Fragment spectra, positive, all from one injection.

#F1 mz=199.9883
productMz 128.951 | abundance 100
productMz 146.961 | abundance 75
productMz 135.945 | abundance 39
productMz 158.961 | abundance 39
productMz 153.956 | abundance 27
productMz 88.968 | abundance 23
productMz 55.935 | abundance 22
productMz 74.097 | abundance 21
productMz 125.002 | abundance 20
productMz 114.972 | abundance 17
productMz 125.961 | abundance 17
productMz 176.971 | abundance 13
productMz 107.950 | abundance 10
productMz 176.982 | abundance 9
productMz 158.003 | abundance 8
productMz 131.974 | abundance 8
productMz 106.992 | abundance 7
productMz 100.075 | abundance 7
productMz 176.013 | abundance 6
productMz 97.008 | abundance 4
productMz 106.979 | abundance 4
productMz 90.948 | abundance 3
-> Reads as inorganic or metal-containing ion. Elutes at 3.2 min.

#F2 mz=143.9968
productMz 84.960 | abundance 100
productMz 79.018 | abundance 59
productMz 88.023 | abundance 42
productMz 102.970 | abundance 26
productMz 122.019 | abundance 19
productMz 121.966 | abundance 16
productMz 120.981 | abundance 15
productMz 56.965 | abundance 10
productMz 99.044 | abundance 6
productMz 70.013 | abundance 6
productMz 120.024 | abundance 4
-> Reads as inorganic or metal-containing ion. This scan alone may not settle the call. Elutes at 3.2 min.

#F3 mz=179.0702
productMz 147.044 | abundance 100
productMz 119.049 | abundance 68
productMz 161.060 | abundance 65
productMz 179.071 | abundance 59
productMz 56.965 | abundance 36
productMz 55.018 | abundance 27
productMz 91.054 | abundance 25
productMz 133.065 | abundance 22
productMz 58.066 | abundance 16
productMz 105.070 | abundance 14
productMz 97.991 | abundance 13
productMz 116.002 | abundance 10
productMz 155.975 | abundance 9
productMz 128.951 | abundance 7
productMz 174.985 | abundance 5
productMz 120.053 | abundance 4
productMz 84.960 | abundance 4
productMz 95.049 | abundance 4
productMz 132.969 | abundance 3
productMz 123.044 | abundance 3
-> Likely Coniferyl aldehyde, COc1cc(C=CC=O)ccc1O or a close isomer (C10H10O3, [M+H]+). Class: Phenols. Elutes at 3.1 min.
Peak formulas, by exact mass: 179.071 C10H11O3+ (precursor) | 161.060 C10H9O2+ | 147.044 C9H7O2+ | 133.065 C9H9O+ | 119.049 C8H7O+ | 105.070 C8H9+ | 91.054 C7H7+ | 55.018 C3H3O+
Possible structures for C10H10O3 [M+H]+ (probability): Coniferyl aldehyde, COc1cc(C=CC=O)ccc1O: 0.48 | 3-(3-hydroxy-4-methoxyphenyl)prop-2-enal, COc1ccc(C=CC=O)cc1O: 0.07 | 3-(2-hydroxy-3-methoxyphenyl)prop-2-enal, COc1cccc(C=CC=O)c1O: 0.04 | not listed: 0.41

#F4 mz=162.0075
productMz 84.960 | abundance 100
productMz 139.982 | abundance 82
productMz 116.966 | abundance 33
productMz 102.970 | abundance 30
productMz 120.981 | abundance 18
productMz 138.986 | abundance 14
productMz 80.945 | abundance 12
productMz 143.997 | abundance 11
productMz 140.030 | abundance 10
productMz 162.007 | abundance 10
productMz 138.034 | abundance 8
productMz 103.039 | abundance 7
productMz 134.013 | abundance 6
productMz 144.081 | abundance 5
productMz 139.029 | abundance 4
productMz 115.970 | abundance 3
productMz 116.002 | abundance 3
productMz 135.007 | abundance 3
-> Reads as inorganic or metal-containing ion. Elutes at 3.1 min.

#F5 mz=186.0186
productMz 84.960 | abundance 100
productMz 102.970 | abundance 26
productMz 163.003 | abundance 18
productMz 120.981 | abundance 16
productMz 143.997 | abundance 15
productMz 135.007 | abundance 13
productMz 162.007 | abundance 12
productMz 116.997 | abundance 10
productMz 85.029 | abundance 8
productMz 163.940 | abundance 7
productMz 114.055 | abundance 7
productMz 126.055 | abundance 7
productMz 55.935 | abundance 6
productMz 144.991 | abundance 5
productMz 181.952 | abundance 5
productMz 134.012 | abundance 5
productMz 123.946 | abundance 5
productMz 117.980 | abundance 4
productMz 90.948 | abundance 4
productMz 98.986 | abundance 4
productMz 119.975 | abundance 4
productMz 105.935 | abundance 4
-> Probably not a sample metabolite as such: calcium adduct ion, CaC4H8N3O3+. Elutes at 3.0 min.

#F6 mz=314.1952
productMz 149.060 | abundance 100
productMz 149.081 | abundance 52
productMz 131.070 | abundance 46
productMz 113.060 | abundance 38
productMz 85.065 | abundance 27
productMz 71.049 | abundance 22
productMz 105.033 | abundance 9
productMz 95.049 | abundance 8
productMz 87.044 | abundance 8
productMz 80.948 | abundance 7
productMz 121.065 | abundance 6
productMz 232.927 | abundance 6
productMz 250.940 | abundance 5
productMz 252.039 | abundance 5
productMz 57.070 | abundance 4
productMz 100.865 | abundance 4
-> Ion formula probably C16H28NO5+. Elutes at 3.0 min.
Peak formulas, by exact mass: 149.081 C6H13O4+ | 149.060 C9H9O2+ | 131.070 C6H11O3+ | 121.065 C8H9O+ | 113.060 C6H9O2+ | 105.033 C7H5O+ | 95.049 C6H7O+ | 87.044 C4H7O2+ | 85.065 C5H9O+ | 71.049 C4H7O+ | 57.070 C4H9+
Possible structures for C16H24O5 [M+NH4]+ (probability): 2-[2-(2-propan-2-yloxyethoxy)ethoxy]ethyl benzoate, CC(C)OCCOCCOCCOC(=O)c1ccccc1: 0.09 | 2-[2-(2-propoxyethoxy)ethoxy]ethyl benzoate, CCCOCCOCCOCCOC(=O)c1ccccc1 (in silico): 0.08 | not listed: 0.83

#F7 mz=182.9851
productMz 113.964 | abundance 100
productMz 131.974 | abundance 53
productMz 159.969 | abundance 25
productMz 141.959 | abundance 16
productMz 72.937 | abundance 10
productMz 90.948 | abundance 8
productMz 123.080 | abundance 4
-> Reads as inorganic or metal-containing ion. Elutes at 3.1 min.

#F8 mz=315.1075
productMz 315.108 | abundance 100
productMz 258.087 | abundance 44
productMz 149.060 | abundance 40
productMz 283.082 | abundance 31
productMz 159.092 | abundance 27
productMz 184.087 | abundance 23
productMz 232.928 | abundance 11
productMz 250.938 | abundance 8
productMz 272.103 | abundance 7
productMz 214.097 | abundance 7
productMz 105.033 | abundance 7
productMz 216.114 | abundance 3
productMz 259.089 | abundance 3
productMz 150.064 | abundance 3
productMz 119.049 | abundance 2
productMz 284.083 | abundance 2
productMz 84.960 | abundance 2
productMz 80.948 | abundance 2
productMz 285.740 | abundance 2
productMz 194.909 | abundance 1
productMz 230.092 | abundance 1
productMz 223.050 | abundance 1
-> Ion C15H15N4O4+, likely [M+H]+ of C15H14N4O4; structure open. This scan alone may not settle the call. Elutes at 3.1 min.
Peak formulas, by exact mass: 315.108 C15H15N4O4+ (precursor) | 283.082 C14H11N4O3+ | 272.103 C14H14N3O3+ | 258.087 C13H12N3O3+ | 216.114 C12H14N3O+ | 214.097 C12H12N3O+ | 184.087 C11H10N3+ | 159.092 C10H11N2+ | 149.060 C9H9O2+ | 119.049 C8H7O+ | 105.033 C7H5O+

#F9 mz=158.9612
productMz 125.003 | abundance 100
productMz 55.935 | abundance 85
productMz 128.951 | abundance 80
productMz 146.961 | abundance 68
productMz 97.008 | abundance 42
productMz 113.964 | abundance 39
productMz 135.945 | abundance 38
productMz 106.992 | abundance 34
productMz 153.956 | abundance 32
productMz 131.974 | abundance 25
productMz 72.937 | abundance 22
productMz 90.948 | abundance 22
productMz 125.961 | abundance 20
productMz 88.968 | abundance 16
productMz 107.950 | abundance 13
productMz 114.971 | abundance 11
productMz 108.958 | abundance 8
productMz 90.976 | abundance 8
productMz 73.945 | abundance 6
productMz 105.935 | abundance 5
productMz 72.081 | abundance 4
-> Reads as inorganic or metal-containing ion. Elutes at 3.1 min.

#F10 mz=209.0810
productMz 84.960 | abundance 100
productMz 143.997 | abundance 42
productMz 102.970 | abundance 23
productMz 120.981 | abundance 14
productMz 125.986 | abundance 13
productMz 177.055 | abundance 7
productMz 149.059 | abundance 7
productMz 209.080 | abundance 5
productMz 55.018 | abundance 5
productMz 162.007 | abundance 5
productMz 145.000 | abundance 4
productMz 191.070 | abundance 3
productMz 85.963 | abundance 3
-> Ion formula probably C11H13O4+. This spectrum alone may not be enough to confirm it. Much of the strong signal is not assigned to this ion. Elutes at 3.2 min.

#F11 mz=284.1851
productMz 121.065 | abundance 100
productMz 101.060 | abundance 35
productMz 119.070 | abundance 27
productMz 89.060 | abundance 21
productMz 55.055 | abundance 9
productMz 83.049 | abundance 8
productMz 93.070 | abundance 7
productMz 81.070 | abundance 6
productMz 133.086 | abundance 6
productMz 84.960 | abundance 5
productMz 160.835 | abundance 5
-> Ion C15H26NO4+, likely [M+NH4]+ of C15H22O4; structure open. Elutes at 3.1 min.
Peak formulas, by exact mass: 121.065 C8H9O+ | 119.070 C5H11O3+ | 101.060 C5H9O2+ | 93.070 C7H9+ | 83.049 C5H7O+ | 81.070 C6H9+ | 55.055 C4H7+

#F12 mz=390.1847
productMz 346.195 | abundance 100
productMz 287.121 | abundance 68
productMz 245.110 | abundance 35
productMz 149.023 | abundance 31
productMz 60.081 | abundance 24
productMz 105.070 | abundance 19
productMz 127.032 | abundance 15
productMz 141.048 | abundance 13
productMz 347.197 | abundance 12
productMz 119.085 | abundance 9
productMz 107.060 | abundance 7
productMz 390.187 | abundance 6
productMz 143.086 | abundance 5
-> Ranked ion formulas (unconfirmed): C20H28N3O3S+ 0.77. If right, neutral C20H27N3O3S, [M+H]+. If C20H28N3O3S+: assigned ions: 346.195 C19H28N3OS+, 287.121 C16H19N2OS+, 245.110 C14H17N2S+, 149.023 C8H5O3+, 143.086 C11H11+, 141.048 C6H9N2S+, 127.032 C5H7N2S+, 119.085 C9H11+, 107.060 C6H7N2+, 105.070 C8H9+, 60.081 C3H10N+. Neutral losses: CO2 to 346.195. Elutes at 3.0 min.

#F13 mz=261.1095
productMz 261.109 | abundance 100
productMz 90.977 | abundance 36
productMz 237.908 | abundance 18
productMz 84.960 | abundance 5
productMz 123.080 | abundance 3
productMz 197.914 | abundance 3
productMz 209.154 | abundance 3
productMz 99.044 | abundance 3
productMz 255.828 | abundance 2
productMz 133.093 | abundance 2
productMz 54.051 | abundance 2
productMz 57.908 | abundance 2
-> Ion formula C13H18NaO4+; adduct and structure open. This ion alone may not settle the call. Elutes at 3.1 min.

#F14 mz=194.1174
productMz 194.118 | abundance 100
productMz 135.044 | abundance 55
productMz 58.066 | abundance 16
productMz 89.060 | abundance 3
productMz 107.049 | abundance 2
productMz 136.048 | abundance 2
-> Tentatively (4-carboxyphenyl)methyl-trimethylazanium, C[N+](C)(C)Cc1ccc(C(=O)O)cc1 (C11H16NO2, [M]+). Elutes at 3.1 min.
Peak formulas, by exact mass: 194.118 C11H16NO2+ (precursor) | 135.044 C8H7O2+ | 107.049 C7H7O+ | 58.066 C3H8N+
Possible structures for C11H16NO2 [M]+ (probability): (4-carboxyphenyl)methyl-trimethylazanium, C[N+](C)(C)Cc1ccc(C(=O)O)cc1: 0.58 | (3-carboxyphenyl)methyl-trimethylazanium, C[N+](C)(C)Cc1cccc(C(=O)O)c1: 0.06 | not listed: 0.36

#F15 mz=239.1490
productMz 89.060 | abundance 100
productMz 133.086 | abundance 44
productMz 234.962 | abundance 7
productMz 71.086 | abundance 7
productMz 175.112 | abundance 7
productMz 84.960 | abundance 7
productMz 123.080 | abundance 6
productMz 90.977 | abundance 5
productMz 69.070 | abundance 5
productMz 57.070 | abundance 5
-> [M+H]+ of C10H22O6, probably pentaethylene glycol, OCCOCCOCCOCCOCCO. Class: Organooxygen compounds. Elutes at 3.0 min.
Peak formulas, by exact mass: 133.086 C6H13O3+ (*CCOCCOCCO) | 123.080 C8H11O+ | 89.060 C4H9O2+ (*CCOCCO) | 71.086 C5H11+ | 69.070 C5H9+ | 57.070 C4H9+
Possible structures for C10H22O6 [M+H]+ (probability): pentaethylene glycol, OCCOCCOCCOCCOCCO: 0.74 | not listed: 0.26

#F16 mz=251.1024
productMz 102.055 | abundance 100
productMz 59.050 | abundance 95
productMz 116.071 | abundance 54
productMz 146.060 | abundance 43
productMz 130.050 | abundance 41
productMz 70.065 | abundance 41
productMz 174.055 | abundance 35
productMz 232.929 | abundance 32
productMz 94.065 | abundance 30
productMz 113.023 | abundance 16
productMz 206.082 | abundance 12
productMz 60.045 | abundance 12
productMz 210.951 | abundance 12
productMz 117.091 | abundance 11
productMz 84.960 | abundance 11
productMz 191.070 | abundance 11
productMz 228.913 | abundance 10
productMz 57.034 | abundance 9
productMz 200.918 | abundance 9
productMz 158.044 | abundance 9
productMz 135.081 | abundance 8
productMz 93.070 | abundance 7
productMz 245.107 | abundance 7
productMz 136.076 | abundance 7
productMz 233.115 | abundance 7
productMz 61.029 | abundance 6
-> Ion formula probably C12H15N2O4+. Class: Carboxylic acids and derivatives. Elutes at 3.1 min.
Peak formulas, by exact mass: 206.082 C11H12NO3+ | 191.070 C11H11O3+ | 174.055 C10H8NO2+ | 158.044 C6H8NO4+ | 146.060 C9H8NO+ | 136.076 C8H10NO+ | 135.081 C9H11O+ | 130.050 C5H8NO3+ | 116.071 C5H10NO2+ | 113.023 C5H5O3+ | 102.055 C4H8NO2+ | 94.065 C6H8N+ | 93.070 C7H9+ | 70.065 C4H8N+ | 61.029 C2H5O2+ | 60.045 C2H6NO+ | 59.050 C3H7O+ | 57.034 C3H5O+
Possible structures for C12H14N2O4 [M+H]+ (probability): methyl 4-(2-aminophenyl)-2-formamido-4-oxobutanoate, COC(=O)C(CC(=O)c1ccccc1N)NC=O: 0.08 | 2-acetamido-4-(2-aminophenyl)-4-oxobutanoic acid, CC(=O)NC(CC(=O)c1ccccc1N)C(=O)O: 0.03 | not listed: 0.89

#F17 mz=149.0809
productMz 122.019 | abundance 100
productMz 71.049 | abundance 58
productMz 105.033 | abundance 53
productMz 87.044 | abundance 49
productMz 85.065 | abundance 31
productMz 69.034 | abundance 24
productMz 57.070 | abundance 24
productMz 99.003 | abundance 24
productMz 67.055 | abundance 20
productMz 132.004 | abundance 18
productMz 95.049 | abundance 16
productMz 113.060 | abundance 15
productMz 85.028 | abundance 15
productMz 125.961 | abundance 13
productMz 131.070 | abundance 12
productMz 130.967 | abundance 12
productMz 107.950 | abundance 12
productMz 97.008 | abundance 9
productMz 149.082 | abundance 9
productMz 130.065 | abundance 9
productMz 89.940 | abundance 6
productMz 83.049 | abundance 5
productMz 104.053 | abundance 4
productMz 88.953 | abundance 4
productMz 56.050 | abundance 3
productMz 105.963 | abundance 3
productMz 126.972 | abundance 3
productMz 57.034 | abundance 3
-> Ion C6H13O4+, likely [M+H]+ of C6H12O4; structure open. Elutes at 3.1 min.
Peak formulas, by exact mass: 149.082 C6H13O4+ (precursor) | 131.070 C6H11O3+ | 113.060 C6H9O2+ | 95.049 C6H7O+ | 87.044 C4H7O2+ | 85.065 C5H9O+ | 85.028 C4H5O2+ | 83.049 C5H7O+ | 71.049 C4H7O+ | 69.034 C4H5O+ | 67.055 C5H7+ | 57.070 C4H9+
Possible structures for C6H12O4 [M+H]+ (probability): Abequose, CC1OC(O)C(O)CC1O: 0.22 | beta-Olivopyranose, CC1OC(O)CC(O)C1O: 0.11 | 3,6-Dideoxy-ribo-hexose, CC(O)C(O)CC(O)C=O: 0.09 | 4,6-dideoxyglucose, CC1CC(O)C(O)C(O)O1: 0.05 | deoxyquinovose, CC(O)C(O)C(O)CC=O: 0.04 | not listed: 0.49

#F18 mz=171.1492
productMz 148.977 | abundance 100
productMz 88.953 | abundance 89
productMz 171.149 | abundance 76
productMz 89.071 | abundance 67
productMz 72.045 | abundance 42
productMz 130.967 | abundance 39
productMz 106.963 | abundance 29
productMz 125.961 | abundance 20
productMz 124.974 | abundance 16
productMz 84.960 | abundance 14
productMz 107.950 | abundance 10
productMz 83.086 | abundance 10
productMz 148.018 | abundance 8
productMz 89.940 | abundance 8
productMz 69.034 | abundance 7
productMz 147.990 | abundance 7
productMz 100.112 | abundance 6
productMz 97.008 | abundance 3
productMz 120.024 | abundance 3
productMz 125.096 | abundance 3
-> Ion C9H19N2O+, likely [M+H]+ of C9H18N2O; structure open. Much of the strong signal is not assigned to this ion. Elutes at 3.2 min.

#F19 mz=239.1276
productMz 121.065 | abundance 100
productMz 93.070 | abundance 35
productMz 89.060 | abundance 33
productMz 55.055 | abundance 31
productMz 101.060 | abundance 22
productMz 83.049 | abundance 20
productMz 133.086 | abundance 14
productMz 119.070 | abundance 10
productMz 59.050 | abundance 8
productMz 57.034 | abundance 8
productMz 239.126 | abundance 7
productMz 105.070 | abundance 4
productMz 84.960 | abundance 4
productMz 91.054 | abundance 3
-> Ion C13H19O4+, likely [M+H]+ of C13H18O4; structure open. Elutes at 3.1 min.
Peak formulas, by exact mass: 239.126 C13H19O4+ (precursor) | 133.086 C6H13O3+ | 121.065 C8H9O+ | 119.070 C5H11O3+ | 105.070 C8H9+ | 101.060 C5H9O2+ | 93.070 C7H9+ | 89.060 C4H9O2+ | 83.049 C5H7O+ | 59.050 C3H7O+ | 57.034 C3H5O+ | 55.055 C4H7+
